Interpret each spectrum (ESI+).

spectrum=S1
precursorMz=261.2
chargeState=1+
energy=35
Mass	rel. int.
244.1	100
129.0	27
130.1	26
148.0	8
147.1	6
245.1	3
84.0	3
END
Ion formula probably C12H25N2O4+. This spectrum alone may not be enough to confirm it. Retention 1803 s.

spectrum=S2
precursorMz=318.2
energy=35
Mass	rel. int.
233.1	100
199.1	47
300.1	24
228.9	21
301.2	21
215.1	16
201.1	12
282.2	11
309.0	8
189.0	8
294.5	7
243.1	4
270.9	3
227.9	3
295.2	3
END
Ion formula probably C14H28N3O5+. This spectrum alone may not be enough to confirm it. Retention 1797 s.

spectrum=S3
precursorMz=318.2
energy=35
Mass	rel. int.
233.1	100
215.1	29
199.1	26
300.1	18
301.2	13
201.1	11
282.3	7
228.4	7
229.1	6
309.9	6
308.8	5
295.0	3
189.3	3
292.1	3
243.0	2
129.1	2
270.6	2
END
Ion formula probably C14H28N3O5+. This spectrum alone may not be enough to confirm it. Confidence 0.53. Retention 1801 s.

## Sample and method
Listed for the study as a whole: food metagenome, blank sample
MS platform: LTQ-FT (Thermo Fisher Scientific)
Run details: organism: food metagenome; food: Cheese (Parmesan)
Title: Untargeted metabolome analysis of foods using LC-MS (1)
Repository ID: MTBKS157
